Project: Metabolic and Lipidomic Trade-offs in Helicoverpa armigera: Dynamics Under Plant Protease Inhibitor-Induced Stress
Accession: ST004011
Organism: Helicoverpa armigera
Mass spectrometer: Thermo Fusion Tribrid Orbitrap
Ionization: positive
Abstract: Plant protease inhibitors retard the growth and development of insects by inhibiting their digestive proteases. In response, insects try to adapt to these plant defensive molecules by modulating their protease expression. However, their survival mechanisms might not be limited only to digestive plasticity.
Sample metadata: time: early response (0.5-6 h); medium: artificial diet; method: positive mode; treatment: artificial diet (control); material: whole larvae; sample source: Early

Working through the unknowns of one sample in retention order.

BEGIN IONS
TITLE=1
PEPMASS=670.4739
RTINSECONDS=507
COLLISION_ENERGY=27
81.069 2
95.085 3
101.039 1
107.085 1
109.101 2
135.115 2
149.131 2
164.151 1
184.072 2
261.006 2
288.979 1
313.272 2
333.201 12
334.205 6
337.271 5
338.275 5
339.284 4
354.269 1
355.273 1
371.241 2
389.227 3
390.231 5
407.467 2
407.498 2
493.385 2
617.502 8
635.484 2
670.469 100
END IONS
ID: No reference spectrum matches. No confident formula. Small ions: 149.131 C11H17+, 109.101 C8H13+, 107.085 C8H11+, 95.085 C7H11+, 81.069 C6H9+.

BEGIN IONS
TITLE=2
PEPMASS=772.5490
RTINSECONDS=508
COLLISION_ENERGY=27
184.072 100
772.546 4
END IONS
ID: Probably PC 34:3;O, C42H78NO9P, as [M+H]+. (p = 0.86).
Annotated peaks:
  184.072: C5H15NO4P+
  772.546: C42H79NO9P+ (precursor)

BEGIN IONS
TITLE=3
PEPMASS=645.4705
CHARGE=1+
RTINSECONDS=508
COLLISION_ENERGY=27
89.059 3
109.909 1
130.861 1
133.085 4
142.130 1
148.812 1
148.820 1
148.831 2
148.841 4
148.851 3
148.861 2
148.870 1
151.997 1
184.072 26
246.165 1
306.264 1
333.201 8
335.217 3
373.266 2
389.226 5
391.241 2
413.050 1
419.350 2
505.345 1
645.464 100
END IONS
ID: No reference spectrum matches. No confident formula. Small ions: 133.085 C6H13O3+, 89.059 C4H9O2+.

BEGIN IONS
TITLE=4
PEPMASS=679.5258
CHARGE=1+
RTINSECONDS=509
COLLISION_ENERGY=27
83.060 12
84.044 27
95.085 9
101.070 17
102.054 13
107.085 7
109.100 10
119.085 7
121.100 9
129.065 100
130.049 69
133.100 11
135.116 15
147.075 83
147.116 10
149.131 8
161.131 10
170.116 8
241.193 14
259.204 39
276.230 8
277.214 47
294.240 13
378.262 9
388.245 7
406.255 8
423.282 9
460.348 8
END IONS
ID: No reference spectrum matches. No confident formula. Small ions: 170.116 C9H16NO2+, 161.131 C12H17+, 149.131 C11H17+, 147.116 C11H15+, 147.075 C5H11N2O3+, 135.116 C10H15+, 133.100 C10H13+, 130.049 C5H8NO3+, 129.065 C5H9N2O2+, 121.100 C9H13+, 119.085 C9H11+, 109.100 C8H13+, 107.085 C8H11+, 102.054 C4H8NO2+, 101.070 C4H9N2O+, 95.085 C7H11+, 84.044 C4H6NO+, 83.060 C4H7N2+. Possible markers: 84.044 (glutamate or glutamine fragment).

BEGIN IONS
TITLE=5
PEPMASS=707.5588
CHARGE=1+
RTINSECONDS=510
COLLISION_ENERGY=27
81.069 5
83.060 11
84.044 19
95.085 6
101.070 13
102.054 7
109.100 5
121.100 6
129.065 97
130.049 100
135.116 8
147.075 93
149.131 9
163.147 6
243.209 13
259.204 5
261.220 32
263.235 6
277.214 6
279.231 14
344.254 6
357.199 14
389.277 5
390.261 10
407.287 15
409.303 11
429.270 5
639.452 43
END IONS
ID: Ion formula probably C41H75N2O7+. (p = 0.59).
Annotated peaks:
  81.069: C6H9+
  83.060: C4H7N2+
  84.044: C4H6NO+
  95.085: C7H11+
  101.070: C4H9N2O+
  102.054: C4H8NO2+
  109.100: C8H13+
  121.100: C9H13+
  129.065: C5H9N2O2+
  130.049: C5H8NO3+
  135.116: C10H15+
  147.075: C5H11N2O3+
  149.131: C11H17+
  163.147: C12H19+
  243.209: C18H27+
  259.204: C18H27O+
  261.220: C18H29O+
  263.235: C18H31O+
  277.214: C18H29O2+
  279.231: C18H31O2+
  357.199: C17H29N2O6+
  389.277: C23H37N2O3+
  390.261: C23H36NO4+
  407.287: C23H39N2O4+
  409.303: C23H41N2O4+

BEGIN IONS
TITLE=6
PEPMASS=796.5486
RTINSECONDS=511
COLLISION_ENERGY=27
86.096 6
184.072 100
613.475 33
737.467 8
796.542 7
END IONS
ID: Ion formula probably C42H80NNaO9P+. This ion alone may not settle the call. (p = 0.65).
Annotated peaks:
  86.096: C5H12N+
  737.467: C39H71NaO9P+ (loss of C3H9N)
  796.542: C42H80NNaO9P+ (precursor)

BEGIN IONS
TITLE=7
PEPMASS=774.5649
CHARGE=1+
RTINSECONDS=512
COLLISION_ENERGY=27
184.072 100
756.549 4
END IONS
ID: Probably PC 34:2;O, C42H80NO9P, as [M+H]+. (p = 0.87).
Annotated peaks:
  184.072: C5H15NO4P+

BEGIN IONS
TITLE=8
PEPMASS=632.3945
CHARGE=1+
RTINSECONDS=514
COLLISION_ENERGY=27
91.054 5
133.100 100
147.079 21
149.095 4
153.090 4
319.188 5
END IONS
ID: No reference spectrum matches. Ranked ion formulas (unconfirmed): C39H54NO6+, score 0.83. Assuming C39H54NO6+: main product ions: 319.188 C19H27O4+, 153.090 C9H13O2+, 149.095 C10H13O+, 147.079 C10H11O+, 133.100 C10H13+, 91.054 C7H7+.
